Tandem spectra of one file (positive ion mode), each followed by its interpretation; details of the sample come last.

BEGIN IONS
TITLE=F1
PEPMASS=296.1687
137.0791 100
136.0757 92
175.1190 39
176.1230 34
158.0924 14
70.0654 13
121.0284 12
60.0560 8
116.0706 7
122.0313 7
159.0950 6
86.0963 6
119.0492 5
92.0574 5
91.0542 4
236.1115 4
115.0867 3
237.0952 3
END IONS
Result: The ion is C15H23N2O4+. The selected precursor is its M+1 isotope peak. Elutes at 2.0 min.

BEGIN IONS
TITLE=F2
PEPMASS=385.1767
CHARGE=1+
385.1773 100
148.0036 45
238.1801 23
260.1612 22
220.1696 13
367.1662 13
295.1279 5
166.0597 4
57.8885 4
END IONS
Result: Ion formula probably C16H30N2NaO5S+. Estimated probability 0.68. Elutes at 1.1 min.

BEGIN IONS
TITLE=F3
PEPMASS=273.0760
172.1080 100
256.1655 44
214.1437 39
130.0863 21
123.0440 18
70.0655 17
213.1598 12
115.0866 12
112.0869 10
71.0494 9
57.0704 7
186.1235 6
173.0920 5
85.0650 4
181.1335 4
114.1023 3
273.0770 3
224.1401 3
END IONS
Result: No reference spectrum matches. No confident formula. Low-mass fragments fit 172.1080 C7H14N3O2+, 130.0863 C6H12NO2+, 123.0440 C7H7O2+, 115.0866 C5H11N2O+, 70.0655 C4H8N+. Elutes at 1.6 min.

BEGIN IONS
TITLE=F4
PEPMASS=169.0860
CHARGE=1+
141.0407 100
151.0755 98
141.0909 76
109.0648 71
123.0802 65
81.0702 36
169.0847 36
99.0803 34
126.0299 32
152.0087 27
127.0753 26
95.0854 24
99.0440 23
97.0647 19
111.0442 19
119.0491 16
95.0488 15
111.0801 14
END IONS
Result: Likely formula C9H12O3 ([M+H]+, ion C9H13O3+). Estimated probability 0.98. Elutes at 0.8 min.
Candidates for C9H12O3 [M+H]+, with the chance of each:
  Epoxyoxophorone, CC1(C)CC(=O)C2OC2(C)C1=O: 0.19
  4-methoxy-3-methyl-2-[(E)-prop-1-enyl]-2H-furan-5-one, CC=CC1OC(=O)C(OC)=C1C: 0.07
  something else: 0.74

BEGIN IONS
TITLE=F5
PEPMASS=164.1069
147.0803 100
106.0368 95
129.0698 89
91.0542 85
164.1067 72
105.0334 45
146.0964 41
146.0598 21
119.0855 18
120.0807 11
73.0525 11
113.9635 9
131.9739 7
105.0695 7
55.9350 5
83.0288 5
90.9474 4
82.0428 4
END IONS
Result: [M+H]+ of C10H13NO; best candidate, uncertain: 3-amino-4-phenylbutan-2-one, CC(=O)C(N)Cc1ccccc1. Estimated probability 0.63. Elutes at 0.9 min.
Candidates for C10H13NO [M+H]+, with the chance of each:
  3-amino-4-phenylbutan-2-one, CC(=O)C(N)Cc1ccccc1: 0.63
  something else: 0.37

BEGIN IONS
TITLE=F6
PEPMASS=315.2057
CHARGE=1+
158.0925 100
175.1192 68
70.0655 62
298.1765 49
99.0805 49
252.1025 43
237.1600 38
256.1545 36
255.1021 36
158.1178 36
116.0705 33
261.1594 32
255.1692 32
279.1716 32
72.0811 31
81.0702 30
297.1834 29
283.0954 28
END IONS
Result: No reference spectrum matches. No confident formula. Losses from the precursor: C6H6 to 237.1600. Low-mass fragments fit 158.1178 C8H16NO2+, 116.0705 C5H10NO2+, 99.0805 C6H11O+, 72.0811 C4H10N+, 70.0655 C4H8N+. Elutes at 1.9 min.

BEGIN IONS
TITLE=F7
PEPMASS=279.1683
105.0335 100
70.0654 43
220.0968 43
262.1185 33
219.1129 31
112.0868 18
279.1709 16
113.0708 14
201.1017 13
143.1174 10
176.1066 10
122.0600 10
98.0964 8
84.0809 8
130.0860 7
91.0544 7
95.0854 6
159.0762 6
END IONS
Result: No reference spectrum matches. No confident formula. Low-mass fragments fit 122.0600 C7H8NO+, 113.0708 C5H9N2O+, 112.0868 C5H10N3+, 98.0964 C6H12N+, 70.0654 C4H8N+. Elutes at 1.2 min.

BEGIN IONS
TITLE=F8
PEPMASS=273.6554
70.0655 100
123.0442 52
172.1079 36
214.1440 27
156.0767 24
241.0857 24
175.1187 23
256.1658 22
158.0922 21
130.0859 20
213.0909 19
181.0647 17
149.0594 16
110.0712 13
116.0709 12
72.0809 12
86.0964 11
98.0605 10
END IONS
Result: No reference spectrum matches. No confident formula. Low-mass fragments fit 72.0809 C4H10N+, 70.0655 C4H8N+. Elutes at 2.0 min.

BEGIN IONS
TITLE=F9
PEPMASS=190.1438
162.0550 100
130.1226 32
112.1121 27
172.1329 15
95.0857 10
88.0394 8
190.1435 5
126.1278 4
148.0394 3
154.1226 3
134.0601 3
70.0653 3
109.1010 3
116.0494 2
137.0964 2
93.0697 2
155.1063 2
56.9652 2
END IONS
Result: Likely formula C9H19NO3 ([M+H]+, ion C9H20NO3+). Some main peaks are unassigned, so the spectrum may be mixed. Elutes at 1.7 min.

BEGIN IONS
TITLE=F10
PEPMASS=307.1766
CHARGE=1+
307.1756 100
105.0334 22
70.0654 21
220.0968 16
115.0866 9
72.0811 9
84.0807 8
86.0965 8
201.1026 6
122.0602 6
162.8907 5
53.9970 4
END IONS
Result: Ion formula probably C15H23N4O3+. Estimated probability 0.71. Elutes at 2.0 min.

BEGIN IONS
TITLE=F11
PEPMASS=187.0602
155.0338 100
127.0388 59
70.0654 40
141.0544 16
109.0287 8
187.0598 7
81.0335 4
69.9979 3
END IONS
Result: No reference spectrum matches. No confident formula. Losses from the precursor: CH4O to 155.0338, CH2O2 to 141.0544, C2H4O2 to 127.0388. Low-mass fragments fit 155.0338 C7H7O4+, 141.0544 C7H9O3+, 127.0388 C6H7O3+, 109.0287 C6H5O2+. Elutes at 1.7 min.

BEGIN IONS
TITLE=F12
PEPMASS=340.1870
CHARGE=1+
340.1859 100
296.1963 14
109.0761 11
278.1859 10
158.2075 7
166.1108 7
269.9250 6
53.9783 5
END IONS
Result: Ion formula probably C16H26N3O5+. Estimated probability 0.62. Elutes at 1.5 min.
Candidates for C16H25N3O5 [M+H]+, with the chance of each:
  Xamoterol, O=C(NCCNCC(O)COc1ccc(O)cc1)N1CCOCC1: 0.15
  something else: 0.85

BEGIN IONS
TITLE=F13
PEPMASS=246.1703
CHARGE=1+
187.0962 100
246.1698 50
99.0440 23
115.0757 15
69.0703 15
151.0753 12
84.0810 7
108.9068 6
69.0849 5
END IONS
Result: Likely formula C12H24NO4 ([M]+, ion C12H24NO4+). Class: Organonitrogen compounds. Estimated probability 0.86. Elutes at 1.1 min.

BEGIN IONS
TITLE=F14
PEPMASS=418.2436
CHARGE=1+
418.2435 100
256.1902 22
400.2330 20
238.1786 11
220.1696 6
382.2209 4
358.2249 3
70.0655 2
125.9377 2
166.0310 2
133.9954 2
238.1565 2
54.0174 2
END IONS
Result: Likely formula C20H35NO8 ([M+H]+, ion C20H36NO8+). Estimated probability 0.90. Elutes at 1.5 min.

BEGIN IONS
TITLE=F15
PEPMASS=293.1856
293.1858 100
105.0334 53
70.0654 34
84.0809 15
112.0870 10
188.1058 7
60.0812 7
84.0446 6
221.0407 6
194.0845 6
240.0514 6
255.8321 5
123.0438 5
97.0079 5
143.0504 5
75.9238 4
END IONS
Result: Ion formula probably C16H25N2O3+. Estimated probability 0.82. Elutes at 1.1 min.

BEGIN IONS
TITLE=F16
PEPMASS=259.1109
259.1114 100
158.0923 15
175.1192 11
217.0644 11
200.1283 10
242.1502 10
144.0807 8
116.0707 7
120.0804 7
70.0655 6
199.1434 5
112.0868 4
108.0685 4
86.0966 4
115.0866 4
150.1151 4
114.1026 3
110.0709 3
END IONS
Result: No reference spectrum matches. No confident formula. Losses from the precursor: C3H6 to 217.0644. Low-mass fragments fit 120.0804 C8H10N+, 116.0707 C5H10NO2+, 115.0866 C5H11N2O+, 86.0966 C5H12N+, 70.0655 C4H8N+. Elutes at 1.1 min.

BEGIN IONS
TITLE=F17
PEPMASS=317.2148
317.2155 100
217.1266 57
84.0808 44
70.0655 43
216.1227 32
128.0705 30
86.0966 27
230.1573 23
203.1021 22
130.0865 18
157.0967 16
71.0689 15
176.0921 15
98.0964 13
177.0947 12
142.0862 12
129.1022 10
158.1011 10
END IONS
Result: Ion formula probably C16H30NO5+. The selected precursor is its M+1 isotope peak. Estimated probability 0.58. Elutes at 1.2 min.

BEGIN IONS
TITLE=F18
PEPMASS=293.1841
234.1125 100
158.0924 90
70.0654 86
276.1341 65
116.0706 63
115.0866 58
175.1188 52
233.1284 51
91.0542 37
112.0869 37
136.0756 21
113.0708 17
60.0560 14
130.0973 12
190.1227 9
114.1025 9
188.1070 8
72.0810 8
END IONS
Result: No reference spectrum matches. No confident formula. Low-mass fragments fit 116.0706 C5H10NO2+, 115.0866 C5H11N2O+, 112.0869 C5H10N3+, 91.0542 C7H7+, 70.0654 C4H8N+. Elutes at 1.5 min.

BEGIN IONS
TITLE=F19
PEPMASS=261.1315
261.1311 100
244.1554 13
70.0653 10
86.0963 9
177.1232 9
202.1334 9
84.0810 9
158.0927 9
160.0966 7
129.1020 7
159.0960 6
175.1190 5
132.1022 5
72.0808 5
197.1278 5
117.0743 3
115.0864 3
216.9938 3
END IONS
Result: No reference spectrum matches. No confident formula. Low-mass fragments fit 158.0927 C6H12N3O2+, 129.1020 C6H13N2O+, 86.0963 C5H12N+, 84.0810 C5H10N+, 70.0653 C4H8N+. Elutes at 0.8 min.

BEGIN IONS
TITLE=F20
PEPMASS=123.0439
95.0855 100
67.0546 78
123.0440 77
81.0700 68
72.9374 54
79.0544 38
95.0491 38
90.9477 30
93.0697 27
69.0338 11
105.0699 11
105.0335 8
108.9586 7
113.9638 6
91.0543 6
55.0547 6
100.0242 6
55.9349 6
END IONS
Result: Likely formula C7H6O2 ([M+H]+, ion C7H7O2+). Elutes at 1.3 min.

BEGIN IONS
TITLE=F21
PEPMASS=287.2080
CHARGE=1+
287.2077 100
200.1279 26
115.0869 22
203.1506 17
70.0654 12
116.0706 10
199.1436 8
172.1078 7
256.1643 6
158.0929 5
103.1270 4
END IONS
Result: Likely formula C13H26N4O3 ([M+H]+, ion C13H27N4O3+). Class: Carboxylic acids and derivatives. Estimated probability 0.83. Elutes at 1.6 min.

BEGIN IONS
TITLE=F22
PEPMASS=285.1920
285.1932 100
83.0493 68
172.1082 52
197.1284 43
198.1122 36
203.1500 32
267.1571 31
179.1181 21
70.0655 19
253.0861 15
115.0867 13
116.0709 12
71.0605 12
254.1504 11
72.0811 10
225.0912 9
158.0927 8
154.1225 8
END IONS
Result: Ion formula probably C13H25N4O3+. Estimated probability 0.83. Elutes at 1.6 min.

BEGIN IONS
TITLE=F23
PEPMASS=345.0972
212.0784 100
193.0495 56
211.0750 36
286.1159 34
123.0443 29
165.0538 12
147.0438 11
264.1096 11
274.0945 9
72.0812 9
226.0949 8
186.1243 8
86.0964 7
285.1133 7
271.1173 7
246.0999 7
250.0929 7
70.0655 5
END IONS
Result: The ion is C18H17O7+. This scan alone may not settle the call. Elutes at 1.9 min.

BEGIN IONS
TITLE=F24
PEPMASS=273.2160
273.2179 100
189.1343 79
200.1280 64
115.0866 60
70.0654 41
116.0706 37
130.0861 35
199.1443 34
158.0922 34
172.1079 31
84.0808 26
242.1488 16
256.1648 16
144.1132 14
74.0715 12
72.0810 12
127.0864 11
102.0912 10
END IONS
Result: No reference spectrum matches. No confident formula. Low-mass fragments fit 130.0861 C6H12NO2+, 116.0706 C5H10NO2+, 115.0866 C5H11N2O+, 84.0808 C5H10N+, 70.0654 C4H8N+. Elutes at 1.0 min.

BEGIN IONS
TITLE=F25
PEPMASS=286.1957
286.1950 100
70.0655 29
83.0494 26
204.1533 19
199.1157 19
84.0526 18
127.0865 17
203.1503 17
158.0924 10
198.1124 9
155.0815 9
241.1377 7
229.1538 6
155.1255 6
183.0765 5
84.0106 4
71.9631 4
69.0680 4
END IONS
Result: Likely formula C13H24N4O3 ([M+H]+, ion C13H25N4O3+). Class: Carboxylic acids and derivatives. The selected precursor is its M+1 isotope peak. Estimated probability 0.86. Elutes at 1.2 min.

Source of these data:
Source given for the study: environmental samples
Mass spectrometer: Q Exactive
Study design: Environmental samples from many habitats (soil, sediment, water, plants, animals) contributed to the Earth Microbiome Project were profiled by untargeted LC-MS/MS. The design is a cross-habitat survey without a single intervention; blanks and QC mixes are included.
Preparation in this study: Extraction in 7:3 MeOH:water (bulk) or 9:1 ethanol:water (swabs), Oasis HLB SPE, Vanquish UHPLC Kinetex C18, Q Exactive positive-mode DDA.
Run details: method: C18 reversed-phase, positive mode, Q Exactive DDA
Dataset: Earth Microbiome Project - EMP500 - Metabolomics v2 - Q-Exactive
